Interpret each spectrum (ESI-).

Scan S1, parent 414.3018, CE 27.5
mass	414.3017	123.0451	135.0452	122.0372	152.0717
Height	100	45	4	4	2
ion	C26H40NO3- (precursor)	C7H7O2-	C8H7O2-	-	-
Result: Tentatively the lipid FA 18:2 amide of dopamine (C26H41NO3, [M-H]-). Estimated probability 0.63.

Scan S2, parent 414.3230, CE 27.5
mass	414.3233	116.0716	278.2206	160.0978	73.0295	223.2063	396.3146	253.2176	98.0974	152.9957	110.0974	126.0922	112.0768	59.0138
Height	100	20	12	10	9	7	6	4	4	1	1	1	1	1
ion	C23H44NO5- (precursor)	C5H10NO2-	-	C7H14NO3-	C3H5O2-	C15H27O- loss of C8H17NO4	-	C16H29O2- loss of C7H15NO3	C6H12N-	-	C7H12N-	C7H12NO-	C6H10NO-	C2H3O2-
Result: Likely formula C23H45NO5 ([M-H]-, ion C23H44NO5-). Estimated probability 0.86.

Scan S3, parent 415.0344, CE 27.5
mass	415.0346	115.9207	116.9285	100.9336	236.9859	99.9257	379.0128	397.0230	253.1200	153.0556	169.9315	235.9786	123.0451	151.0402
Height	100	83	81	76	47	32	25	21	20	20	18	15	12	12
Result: Reads as inorganic or metal-containing ion. Estimated probability 0.65.

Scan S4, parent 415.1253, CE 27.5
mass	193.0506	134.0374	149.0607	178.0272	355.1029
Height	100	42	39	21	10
ion	C10H9O4-	C8H6O2-•	C9H9O2-	C9H6O4-•	C16H19O9- loss of C2H4O2
Result: Tentatively COc1cc(C=CC(=O)O)ccc1OC1OC(CO)C(O)C(O)C1O or a related isomer (C16H20O9, [M+CH3COO]-). Class: Organooxygen compounds. Estimated probability 0.51.
Structure candidates for C16H20O9 [M+CH3COO]-, most likely first: COc1cc(C=CC(=O)O)ccc1OC1OC(CO)C(O)C(O)C1O (13%); COc1ccc(C=CC(=O)O)cc1OC1OC(CO)C(O)C(O)C1O (3%); not listed (84%)

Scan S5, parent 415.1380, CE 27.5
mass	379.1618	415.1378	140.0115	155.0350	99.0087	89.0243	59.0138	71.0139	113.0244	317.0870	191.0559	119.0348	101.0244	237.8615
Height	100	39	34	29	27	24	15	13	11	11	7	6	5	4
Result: Precursor loses HCl to 379.1618. Fragments with one fitting formula: 113.0244 C5H5O3-, 99.0087 C4H3O3-, 89.0243 C3H5O3-, 71.0139 C3H3O2-, 59.0138 C2H3O2-.

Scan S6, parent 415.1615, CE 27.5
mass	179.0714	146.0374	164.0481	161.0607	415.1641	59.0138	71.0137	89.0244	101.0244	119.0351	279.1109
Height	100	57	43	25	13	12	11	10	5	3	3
ion	C10H11O3-	C9H6O2-•	C9H8O3-•	C10H9O2-	C19H27O10- (precursor)	C2H3O2-	C3H3O2-	C3H5O3-	C4H5O3-	-	-
Result: Tentatively COc1cc(C=CCO)ccc1OC(CO)COC1OC(CO)C(O)C(O)C1O or a related isomer (C19H28O10, [M-H]-). Estimated probability 0.52.
Structure candidates for C19H28O10 [M-H]-, most likely first: COc1cc(C=CCO)ccc1OC(CO)COC1OC(CO)C(O)C(O)C1O (32%); not listed (68%)

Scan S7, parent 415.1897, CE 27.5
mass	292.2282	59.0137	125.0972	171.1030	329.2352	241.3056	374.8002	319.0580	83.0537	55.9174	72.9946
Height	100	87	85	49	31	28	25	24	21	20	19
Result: Fragments with one fitting formula: 171.1030 C9H15O3-, 125.0972 C8H13O-, 59.0137 C2H3O2-.

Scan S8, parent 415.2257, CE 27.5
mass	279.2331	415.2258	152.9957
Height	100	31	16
ion	C18H31O2- loss of C3H5O4P	C21H36O6P- (precursor)	C3H6O5P-
Result: Tentatively CPA(18:2(9Z,12Z)/0:0), CCCCCC=CCC=CCCCCCCCC(=O)OCC1COP(=O)(O)O1 or a related isomer (C21H37O6P, [M-H]-). Estimated probability 0.69.
Structure candidates for C21H37O6P [M-H]-, most likely first: CPA(18:2(9Z,12Z)/0:0), CCCCCC=CCC=CCCCCCCCC(=O)OCC1COP(=O)(O)O1 (69%); not listed (31%)

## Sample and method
Organism listed for the study: Coptis chinensis
Acquired on: Q Exactive
Title: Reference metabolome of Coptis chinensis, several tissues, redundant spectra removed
